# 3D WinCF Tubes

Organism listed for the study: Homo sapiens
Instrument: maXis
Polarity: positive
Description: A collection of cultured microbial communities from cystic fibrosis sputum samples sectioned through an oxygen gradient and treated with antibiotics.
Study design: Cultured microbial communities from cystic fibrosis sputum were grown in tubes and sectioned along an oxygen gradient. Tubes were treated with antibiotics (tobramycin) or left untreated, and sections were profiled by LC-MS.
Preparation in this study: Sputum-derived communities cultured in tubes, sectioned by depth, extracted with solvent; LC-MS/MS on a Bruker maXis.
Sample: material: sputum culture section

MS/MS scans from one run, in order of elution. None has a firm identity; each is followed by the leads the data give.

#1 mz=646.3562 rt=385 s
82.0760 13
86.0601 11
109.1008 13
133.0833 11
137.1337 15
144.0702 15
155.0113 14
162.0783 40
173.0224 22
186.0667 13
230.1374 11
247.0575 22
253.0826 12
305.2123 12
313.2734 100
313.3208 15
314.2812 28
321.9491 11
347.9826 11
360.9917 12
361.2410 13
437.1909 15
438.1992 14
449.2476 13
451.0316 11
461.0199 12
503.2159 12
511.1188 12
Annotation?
By mass alone: 109.1008 C8H13+, 86.0601 C4H8NO+. No confident formula. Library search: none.

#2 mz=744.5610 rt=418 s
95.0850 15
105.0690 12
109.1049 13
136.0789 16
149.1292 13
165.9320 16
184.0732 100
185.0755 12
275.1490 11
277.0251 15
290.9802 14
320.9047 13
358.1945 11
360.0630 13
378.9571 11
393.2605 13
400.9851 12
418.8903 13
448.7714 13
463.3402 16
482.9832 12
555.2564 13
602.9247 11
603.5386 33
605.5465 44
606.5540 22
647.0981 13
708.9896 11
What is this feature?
Neutral losses: C2H8NO4P to 603.5386. By mass alone: 95.0850 C7H11+. No confident formula. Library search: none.

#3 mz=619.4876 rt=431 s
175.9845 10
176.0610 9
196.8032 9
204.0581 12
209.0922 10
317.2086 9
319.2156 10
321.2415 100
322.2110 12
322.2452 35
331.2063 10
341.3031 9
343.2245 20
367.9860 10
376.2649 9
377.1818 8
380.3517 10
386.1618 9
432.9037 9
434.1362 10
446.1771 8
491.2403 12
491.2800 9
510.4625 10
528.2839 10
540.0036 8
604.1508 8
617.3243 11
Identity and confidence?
Tentative composition C36H68NaO6+. A better scan would help confirm this. (p = 0.83).
Assigned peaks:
- 341.3031: C21H41O3+

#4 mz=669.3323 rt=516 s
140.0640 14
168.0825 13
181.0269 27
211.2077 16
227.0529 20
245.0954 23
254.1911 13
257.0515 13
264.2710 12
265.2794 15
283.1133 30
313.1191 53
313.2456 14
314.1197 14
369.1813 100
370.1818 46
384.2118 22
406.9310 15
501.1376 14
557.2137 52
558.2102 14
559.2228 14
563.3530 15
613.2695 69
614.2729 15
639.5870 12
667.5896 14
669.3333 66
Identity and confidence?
Neutral losses: C4H8 to 613.2695. No confident formula. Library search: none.

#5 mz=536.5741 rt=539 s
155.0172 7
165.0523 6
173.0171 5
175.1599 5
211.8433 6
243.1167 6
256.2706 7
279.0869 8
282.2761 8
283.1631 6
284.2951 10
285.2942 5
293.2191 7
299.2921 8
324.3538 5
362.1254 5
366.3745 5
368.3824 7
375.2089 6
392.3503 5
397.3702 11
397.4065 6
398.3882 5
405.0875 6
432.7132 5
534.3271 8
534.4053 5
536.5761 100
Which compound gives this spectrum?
Tentative composition C36H74NO+. The call may need more than this one scan.

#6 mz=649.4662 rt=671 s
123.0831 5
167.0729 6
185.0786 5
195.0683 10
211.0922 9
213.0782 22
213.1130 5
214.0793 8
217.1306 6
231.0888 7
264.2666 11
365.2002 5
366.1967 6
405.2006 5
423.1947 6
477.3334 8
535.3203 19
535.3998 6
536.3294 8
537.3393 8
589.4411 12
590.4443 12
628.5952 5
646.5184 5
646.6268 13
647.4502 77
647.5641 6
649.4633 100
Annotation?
Neutral losses: C2H4O2 to 589.4411. No confident formula. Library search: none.

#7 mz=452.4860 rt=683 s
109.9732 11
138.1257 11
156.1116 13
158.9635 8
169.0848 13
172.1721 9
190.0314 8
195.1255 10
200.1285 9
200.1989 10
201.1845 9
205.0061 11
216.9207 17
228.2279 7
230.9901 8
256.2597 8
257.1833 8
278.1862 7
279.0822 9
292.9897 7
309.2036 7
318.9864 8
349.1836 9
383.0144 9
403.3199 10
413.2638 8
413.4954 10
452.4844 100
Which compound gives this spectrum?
Tentative composition C30H62NO+. A better scan would help confirm this.

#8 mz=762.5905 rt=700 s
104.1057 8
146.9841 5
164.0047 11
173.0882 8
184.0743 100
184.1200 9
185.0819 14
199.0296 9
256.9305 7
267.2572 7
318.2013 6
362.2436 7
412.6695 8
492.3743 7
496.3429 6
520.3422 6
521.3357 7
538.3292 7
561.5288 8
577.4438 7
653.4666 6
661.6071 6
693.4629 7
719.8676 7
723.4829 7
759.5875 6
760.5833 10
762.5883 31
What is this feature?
Tentative composition C42H83NO8P+. What was isolated is the M+2 isotope of that ion. (p = 0.55)

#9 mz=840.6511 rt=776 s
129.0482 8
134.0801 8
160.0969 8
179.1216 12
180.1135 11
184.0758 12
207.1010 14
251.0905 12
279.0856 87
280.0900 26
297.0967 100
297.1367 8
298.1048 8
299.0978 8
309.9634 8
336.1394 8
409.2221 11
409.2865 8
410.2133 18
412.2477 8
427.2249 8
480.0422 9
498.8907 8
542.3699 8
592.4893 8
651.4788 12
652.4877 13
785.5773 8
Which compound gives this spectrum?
By mass alone: 134.0801 C5H12NO3+. No confident formula. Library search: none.

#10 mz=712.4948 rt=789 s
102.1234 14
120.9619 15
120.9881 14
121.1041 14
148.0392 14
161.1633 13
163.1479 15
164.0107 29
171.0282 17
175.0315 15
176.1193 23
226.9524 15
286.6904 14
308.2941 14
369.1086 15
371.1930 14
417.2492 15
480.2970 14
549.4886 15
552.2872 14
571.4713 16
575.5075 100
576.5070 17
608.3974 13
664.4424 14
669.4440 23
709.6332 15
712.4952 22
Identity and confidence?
Neutral losses: C2H8NO4P to 571.4713. By mass alone: 163.1479 C12H19+, 161.1633 C8H21N2O+. No confident formula. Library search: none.
